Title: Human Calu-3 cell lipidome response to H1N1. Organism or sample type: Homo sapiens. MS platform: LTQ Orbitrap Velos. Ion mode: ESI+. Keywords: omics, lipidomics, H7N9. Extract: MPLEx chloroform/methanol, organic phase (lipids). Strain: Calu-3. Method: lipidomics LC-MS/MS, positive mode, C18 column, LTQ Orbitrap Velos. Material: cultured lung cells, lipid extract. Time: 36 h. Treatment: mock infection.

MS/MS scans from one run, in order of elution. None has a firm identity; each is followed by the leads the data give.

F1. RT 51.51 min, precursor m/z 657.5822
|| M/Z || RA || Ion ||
|| 657.5803 || 1000 || C43H77O4+ (precursor) ||
|| 95.0856 || 659 || C7H11+ ||
|| 109.1012 || 471 || C8H13+ ||
|| 121.1011 || 362 || C9H13+ ||
|| 135.1167 || 318 || C10H15+ ||
|| 97.1012 || 231 || C7H13+ ||
|| 123.1168 || 201 || C9H15+ ||
|| 265.2521 || 194 || C18H33O+ ||
|| 149.1324 || 158 || C11H17+ ||
|| 107.0855 || 143 || C8H11+ ||
|| 93.0700 || 123 || C7H9+ ||
|| 111.1169 || 122 || C8H15+ ||
|| 247.2417 || 86 || C18H31+ ||
|| 125.0961 || 78 || C8H13O+ ||
|| 137.1323 || 73 || C10H17+ ||
|| 147.1167 || 67 || C11H15+ ||
|| 175.1480 || 65 || C13H19+ ||
|| 163.1479 || 65 || C12H19+ ||
|| 301.2883 || 63 || C22H37+ ||
|| 151.1481 || 58 || C11H19+ ||
|| 205.1949 || 55 || C15H25+ ||
|| 133.1009 || 53 || C10H13+ ||
|| 189.1632 || 52 || C14H21+ ||
|| 165.1638 || 49 || C12H21+ ||
|| 139.1116 || 48 || C9H15O+ ||
|| 161.1320 || 46 || C12H17+ ||
|| 91.0542 || 45 || C7H7+ ||
|| 119.0850 || 44 || C9H11+ ||
|| 99.0807 || 40 || C6H11O+ ||
|| 219.2099 || 40 || C16H27+ ||
|| 153.1274 || 34 || C10H17O+ ||
|| 319.2979 || 33 ||  ||
|| 177.1642 || 29 || C13H21+ ||
|| 105.0698 || 28 || C8H9+ ||
|| 111.0804 || 28 || C7H11O+ ||
|| 125.1324 || 27 || C9H17+ ||
Call: Likely formula C43H78O5 ([M+H-H2O]+, ion C43H77O4+). Class: Glycerolipids.

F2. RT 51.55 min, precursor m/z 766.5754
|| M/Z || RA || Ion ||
|| 184.0369 || 1000 || C4H11NO5P+ ||
|| 668.5282 || 541 || C43H73O3P+• ||
|| 625.5732 || 349 ||  ||
|| 482.2856 || 25 ||  ||
|| 669.3079 || 21 ||  ||
|| 707.6653 || 14 ||  ||
|| 667.6072 || 14 ||  ||
|| 706.6190 || 13 ||  ||
|| 481.1706 || 12 ||  ||
|| 749.6067 || 12 ||  ||
Call: Best ion formula, uncertain: C44H81NO7P+. Class: Glycerophospholipids.

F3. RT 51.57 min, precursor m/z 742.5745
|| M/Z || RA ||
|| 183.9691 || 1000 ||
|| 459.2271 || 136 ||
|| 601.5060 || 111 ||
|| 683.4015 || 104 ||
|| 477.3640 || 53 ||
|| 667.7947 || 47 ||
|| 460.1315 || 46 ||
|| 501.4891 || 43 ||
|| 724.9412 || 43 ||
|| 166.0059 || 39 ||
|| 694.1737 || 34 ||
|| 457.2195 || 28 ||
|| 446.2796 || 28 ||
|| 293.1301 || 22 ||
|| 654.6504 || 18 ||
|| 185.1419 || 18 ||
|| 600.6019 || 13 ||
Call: Best ion formula, uncertain: C42H81NO7P+. Some main peaks are unassigned, so the spectrum may be mixed.

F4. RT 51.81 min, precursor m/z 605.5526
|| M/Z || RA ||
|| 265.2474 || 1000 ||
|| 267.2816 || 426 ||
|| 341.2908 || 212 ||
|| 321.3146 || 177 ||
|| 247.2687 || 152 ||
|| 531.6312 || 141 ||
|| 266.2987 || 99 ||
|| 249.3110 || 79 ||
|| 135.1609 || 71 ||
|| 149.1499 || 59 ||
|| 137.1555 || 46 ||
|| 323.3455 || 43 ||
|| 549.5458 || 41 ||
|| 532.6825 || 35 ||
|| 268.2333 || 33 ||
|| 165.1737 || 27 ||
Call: Ion formula C39H73O4+; adduct and structure open. This scan alone may not settle the call.

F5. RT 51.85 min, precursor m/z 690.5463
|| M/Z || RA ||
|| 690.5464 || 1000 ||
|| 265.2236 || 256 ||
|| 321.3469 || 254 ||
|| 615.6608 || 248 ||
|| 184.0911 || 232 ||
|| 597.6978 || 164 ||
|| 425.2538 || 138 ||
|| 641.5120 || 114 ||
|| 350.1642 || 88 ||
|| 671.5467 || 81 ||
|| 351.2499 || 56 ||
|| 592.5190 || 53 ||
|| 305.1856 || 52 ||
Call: Best ion formula, uncertain: C38H77NO7P+. This scan alone may not settle the call.

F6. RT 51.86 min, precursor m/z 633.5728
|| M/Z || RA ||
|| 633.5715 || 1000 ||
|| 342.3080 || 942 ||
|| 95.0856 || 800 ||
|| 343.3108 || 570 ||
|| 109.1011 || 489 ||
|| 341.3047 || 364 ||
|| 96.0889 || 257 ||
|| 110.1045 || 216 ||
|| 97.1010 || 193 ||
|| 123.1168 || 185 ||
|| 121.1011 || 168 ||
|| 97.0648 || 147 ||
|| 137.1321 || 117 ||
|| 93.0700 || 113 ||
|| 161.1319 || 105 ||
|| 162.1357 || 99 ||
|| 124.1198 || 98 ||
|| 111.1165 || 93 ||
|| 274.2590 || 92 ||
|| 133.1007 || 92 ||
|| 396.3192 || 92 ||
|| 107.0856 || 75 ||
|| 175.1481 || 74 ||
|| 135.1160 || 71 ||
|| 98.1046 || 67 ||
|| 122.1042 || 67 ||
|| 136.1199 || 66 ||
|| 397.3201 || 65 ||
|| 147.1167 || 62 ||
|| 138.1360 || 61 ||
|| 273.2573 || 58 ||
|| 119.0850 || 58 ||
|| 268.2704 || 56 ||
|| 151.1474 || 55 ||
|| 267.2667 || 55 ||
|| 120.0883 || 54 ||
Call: Best ion formula, uncertain: C41H75O4+. What was isolated is the M+2 isotope of that ion.

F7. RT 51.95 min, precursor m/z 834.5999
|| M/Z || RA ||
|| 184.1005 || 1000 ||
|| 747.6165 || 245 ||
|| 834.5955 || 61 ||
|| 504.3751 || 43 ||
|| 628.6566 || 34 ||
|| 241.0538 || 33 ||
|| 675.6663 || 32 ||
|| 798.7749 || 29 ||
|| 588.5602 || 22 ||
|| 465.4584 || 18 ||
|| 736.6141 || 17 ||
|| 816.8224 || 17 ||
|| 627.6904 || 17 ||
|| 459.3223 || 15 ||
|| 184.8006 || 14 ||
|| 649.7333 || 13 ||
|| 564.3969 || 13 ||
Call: Best ion formula, uncertain: C48H85NO8P+. This scan alone may not settle the call.

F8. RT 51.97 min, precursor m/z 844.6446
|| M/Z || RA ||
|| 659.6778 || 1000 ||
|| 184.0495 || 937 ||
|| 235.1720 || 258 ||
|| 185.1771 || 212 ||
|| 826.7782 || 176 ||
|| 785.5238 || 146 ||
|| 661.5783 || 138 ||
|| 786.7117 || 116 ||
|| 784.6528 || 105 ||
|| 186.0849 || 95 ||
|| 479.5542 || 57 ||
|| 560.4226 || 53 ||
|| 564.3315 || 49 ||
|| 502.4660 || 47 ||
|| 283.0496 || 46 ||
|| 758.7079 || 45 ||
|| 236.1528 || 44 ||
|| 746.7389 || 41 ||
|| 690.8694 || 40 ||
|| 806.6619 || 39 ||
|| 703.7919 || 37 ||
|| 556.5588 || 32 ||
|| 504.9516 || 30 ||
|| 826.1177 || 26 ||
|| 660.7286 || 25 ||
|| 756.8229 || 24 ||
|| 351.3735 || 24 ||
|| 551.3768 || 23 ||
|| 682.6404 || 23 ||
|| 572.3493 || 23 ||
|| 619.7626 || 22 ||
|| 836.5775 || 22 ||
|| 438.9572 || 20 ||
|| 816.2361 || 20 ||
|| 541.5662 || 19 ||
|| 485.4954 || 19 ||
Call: Best ion formula, uncertain: C47H91NO9P+. This scan alone may not settle the call.

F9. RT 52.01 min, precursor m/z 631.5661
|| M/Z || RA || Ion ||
|| 341.3048 || 1000 || C21H41O3+ ||
|| 631.5652 || 688 || C41H75O4+ (precursor) ||
|| 95.0856 || 666 || C7H11+ ||
|| 109.1012 || 450 || C8H13+ ||
|| 123.1168 || 277 || C9H15+ ||
|| 97.1012 || 207 || C7H13+ ||
|| 121.1010 || 158 || C9H13+ ||
|| 161.1320 || 136 || C12H17+ ||
|| 395.3154 || 119 || C24H43O4+ ||
|| 97.0648 || 105 || C6H9O+ ||
|| 135.1165 || 104 || C10H15+ ||
|| 137.1324 || 100 || C10H17+ ||
|| 107.0855 || 95 || C8H11+ ||
|| 273.2563 || 95 ||  ||
|| 267.2680 || 93 || C18H35O+ ||
|| 111.1167 || 91 || C8H15+ ||
|| 93.0698 || 86 || C7H9+ ||
|| 133.1011 || 84 || C10H13+ ||
|| 175.1483 || 79 || C13H19+ ||
|| 119.0856 || 72 || C9H11+ ||
|| 147.1165 || 62 || C11H15+ ||
|| 91.0543 || 59 || C7H7+ ||
|| 105.0697 || 51 || C8H9+ ||
|| 151.1479 || 49 || C11H19+ ||
|| 149.1325 || 44 || C11H17+ ||
|| 191.1796 || 35 ||  ||
|| 125.1325 || 33 ||  ||
|| 207.2104 || 32 ||  ||
|| 249.2578 || 31 ||  ||
|| 139.1119 || 21 ||  ||
|| 285.2809 || 20 ||  ||
|| 165.1640 || 20 ||  ||
|| 177.1642 || 20 ||  ||
|| 125.0953 || 19 ||  ||
|| 193.1940 || 18 ||  ||
|| 265.2542 || 17 ||  ||
Call: Likely formula C41H76O5 ([M+H-H2O]+, ion C41H75O4+). Class: Glycerolipids.

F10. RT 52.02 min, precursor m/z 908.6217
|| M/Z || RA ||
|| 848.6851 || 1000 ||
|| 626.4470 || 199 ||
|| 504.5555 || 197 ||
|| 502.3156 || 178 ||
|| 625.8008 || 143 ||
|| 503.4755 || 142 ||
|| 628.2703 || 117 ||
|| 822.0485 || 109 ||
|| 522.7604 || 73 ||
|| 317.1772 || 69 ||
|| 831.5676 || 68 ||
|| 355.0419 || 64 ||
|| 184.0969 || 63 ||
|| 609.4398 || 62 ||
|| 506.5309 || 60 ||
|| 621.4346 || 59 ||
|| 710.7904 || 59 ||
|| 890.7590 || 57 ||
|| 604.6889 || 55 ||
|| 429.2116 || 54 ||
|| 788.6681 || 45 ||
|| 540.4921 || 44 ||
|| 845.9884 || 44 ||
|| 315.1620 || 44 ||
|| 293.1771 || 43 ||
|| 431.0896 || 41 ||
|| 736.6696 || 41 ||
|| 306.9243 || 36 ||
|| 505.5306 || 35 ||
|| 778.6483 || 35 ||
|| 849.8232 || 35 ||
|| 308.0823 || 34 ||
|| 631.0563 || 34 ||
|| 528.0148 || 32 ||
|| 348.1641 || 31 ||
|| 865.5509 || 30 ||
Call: Best ion formula, uncertain: C47H91NO13P+. This ion alone may not settle the call. Some main peaks are unassigned, so the spectrum may be mixed.

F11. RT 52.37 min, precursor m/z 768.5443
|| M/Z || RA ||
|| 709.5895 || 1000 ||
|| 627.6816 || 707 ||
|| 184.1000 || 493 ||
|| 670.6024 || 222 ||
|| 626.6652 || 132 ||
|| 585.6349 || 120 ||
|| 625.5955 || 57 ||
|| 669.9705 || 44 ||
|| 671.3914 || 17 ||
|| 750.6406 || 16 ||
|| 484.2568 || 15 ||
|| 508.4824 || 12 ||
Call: Best ion formula, uncertain: C43H77NO8P+. What was isolated is the M+2 isotope of that ion.

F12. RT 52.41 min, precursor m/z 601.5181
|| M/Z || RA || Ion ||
|| 95.0856 || 1000 || C7H11+ ||
|| 109.1012 || 637 || C8H13+ ||
|| 601.5186 || 494 || C39H69O4+ (precursor) ||
|| 121.1012 || 469 || C9H13+ ||
|| 135.1168 || 434 || C10H15+ ||
|| 123.1168 || 329 || C9H15+ ||
|| 97.1012 || 313 || C7H13+ ||
|| 93.0700 || 284 || C7H9+ ||
|| 149.1324 || 249 || C11H17+ ||
|| 107.0856 || 247 || C8H11+ ||
|| 265.2523 || 182 || C18H33O+ ||
|| 133.1011 || 164 || C10H13+ ||
|| 137.1324 || 151 || C10H17+ ||
|| 263.2367 || 146 || C18H31O+ ||
|| 111.1168 || 138 || C8H15+ ||
|| 163.1479 || 129 || C12H19+ ||
|| 147.1167 || 113 || C11H15+ ||
|| 91.0543 || 109 || C7H7+ ||
|| 161.1323 || 108 || C12H17+ ||
|| 247.2418 || 96 || C18H31+ ||
|| 119.0855 || 90 || C9H11+ ||
|| 175.1478 || 87 || C13H19+ ||
|| 153.1273 || 82 || C10H17O+ ||
|| 105.0699 || 73 || C8H9+ ||
|| 151.1480 || 70 || C11H19+ ||
|| 111.0805 || 70 || C7H11O+ ||
|| 97.0649 || 54 || C6H9O+ ||
|| 165.1636 || 48 || C12H21+ ||
|| 177.1636 || 45 || C13H21+ ||
|| 245.2257 || 39 ||  ||
|| 99.0805 || 32 ||  ||
|| 189.1635 || 31 ||  ||
|| 167.1429 || 29 ||  ||
|| 127.1116 || 28 ||  ||
|| 113.0959 || 27 ||  ||
|| 125.0961 || 25 ||  ||
Call: Likely formula C39H70O5 ([M+H-H2O]+, ion C39H69O4+).

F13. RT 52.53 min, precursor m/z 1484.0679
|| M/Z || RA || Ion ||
|| 184.0729 || 1000 || C5H15NO4P+ ||
|| 601.5139 || 413 ||  ||
|| 1297.4819 || 118 ||  ||
|| 185.0762 || 58 ||  ||
|| 1268.8508 || 53 ||  ||
|| 124.9993 || 47 || C2H6O4P+ ||
|| 1403.6418 || 44 ||  ||
|| 1263.3118 || 42 ||  ||
|| 835.1773 || 40 ||  ||
|| 1297.8872 || 37 ||  ||
|| 855.3201 || 36 ||  ||
|| 659.2798 || 34 ||  ||
|| 1262.5948 || 34 ||  ||
|| 480.9445 || 34 ||  ||
|| 1060.0724 || 34 ||  ||
|| 821.3588 || 33 ||  ||
|| 442.0481 || 32 ||  ||
|| 946.6346 || 32 ||  ||
|| 806.4919 || 31 ||  ||
|| 586.9760 || 30 ||  ||
|| 1355.3662 || 30 ||  ||
|| 738.0903 || 29 ||  ||
|| 215.0463 || 29 ||  ||
|| 425.8817 || 26 ||  ||
|| 425.9059 || 26 ||  ||
Call: Probably PE 36:3, C41H76NO8P, as [2M+H]+. This ion alone may not settle the call.

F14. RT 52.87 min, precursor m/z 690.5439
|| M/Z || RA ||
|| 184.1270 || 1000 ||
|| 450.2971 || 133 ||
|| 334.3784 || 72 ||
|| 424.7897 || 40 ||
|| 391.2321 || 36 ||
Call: Best ion formula, uncertain: C38H77NO7P+. This scan alone may not settle the call. Some main peaks are unassigned, so the spectrum may be mixed.

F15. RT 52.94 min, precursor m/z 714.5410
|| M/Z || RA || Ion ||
|| 655.4664 || 1000 || C35H69NaO7P+ ||
|| 509.4922 || 399 || C33H65O3+ ||
|| 714.5399 || 288 || C38H78NNaO7P+ (precursor) ||
|| 146.9816 || 250 || C2H5NaO4P+ ||
|| 531.4739 || 112 || C33H64NaO3+ ||
|| 184.0729 || 95 ||  ||
|| 654.4402 || 12 ||  ||
Call: Probably PC O-30:0, C38H78NO7P, as [M+Na]+.
